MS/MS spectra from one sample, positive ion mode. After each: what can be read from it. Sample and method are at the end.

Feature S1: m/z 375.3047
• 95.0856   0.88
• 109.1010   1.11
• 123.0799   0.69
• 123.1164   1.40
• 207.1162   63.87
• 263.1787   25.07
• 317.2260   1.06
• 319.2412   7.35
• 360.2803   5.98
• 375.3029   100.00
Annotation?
Ion formula probably C28H39+. Estimated probability 0.75. tR 38.6 min.
Peak formulas, by exact mass: m/z 375.3029 C28H39+ precursor; m/z 319.2412 C24H31+; m/z 263.1787 C20H23+; m/z 207.1162 C16H15+

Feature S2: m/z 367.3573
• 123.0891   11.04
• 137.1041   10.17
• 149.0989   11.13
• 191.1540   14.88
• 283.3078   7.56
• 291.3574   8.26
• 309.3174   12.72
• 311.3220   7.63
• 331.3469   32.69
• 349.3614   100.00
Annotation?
Composition C24H47O2+; not identified further. This scan alone may not settle the call. Some main peaks are unassigned, so the spectrum may be mixed. tR 38.3 min.

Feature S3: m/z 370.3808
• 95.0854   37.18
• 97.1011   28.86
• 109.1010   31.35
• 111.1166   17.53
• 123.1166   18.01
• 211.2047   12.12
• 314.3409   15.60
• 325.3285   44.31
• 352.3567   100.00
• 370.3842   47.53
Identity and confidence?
By mass alone: 111.1166 C8H15+, 97.1011 C7H13+. tR 38.2 min.

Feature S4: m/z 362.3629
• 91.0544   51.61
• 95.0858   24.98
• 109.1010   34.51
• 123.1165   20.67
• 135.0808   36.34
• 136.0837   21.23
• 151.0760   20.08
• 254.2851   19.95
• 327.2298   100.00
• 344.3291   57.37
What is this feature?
By mass alone: 95.0858 C7H11+, 91.0544 C7H7+. tR 39.2 min.

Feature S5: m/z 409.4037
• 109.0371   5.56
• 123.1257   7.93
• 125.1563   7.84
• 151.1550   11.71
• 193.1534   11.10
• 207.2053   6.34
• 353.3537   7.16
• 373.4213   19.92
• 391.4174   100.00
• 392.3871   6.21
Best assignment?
Composition C27H53O2+; not identified further. This scan alone may not settle the call. Some main peaks are unassigned, so the spectrum may be mixed. tR 39.1 min.

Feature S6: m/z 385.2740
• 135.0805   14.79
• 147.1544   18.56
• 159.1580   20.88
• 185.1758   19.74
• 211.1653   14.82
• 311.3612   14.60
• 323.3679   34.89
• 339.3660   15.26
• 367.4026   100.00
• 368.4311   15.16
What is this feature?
Composition C25H37O3+; not identified further. This scan alone may not settle the call. tR 39.5 min.

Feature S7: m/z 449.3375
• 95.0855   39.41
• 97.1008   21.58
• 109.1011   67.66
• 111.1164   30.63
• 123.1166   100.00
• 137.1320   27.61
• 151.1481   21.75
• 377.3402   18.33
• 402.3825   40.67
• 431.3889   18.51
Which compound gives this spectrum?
By mass alone: 151.1481 C11H19+, 111.1164 C8H15+, 97.1008 C7H13+. tR 38.8 min.

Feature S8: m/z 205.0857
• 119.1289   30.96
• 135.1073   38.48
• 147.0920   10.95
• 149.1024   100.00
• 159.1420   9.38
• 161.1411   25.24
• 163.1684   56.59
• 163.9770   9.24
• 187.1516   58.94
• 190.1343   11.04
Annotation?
Composition C12H13O3+; not identified further. This scan alone may not settle the call. Some main peaks are unassigned, so the spectrum may be mixed. tR 38.8 min.

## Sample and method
Organism: Homo sapiens
Mass spectrometer: LTQ Orbitrap Velos
Time: 24 h
Material: primary lung fibroblasts
Treatment: mock infection (control)
Method: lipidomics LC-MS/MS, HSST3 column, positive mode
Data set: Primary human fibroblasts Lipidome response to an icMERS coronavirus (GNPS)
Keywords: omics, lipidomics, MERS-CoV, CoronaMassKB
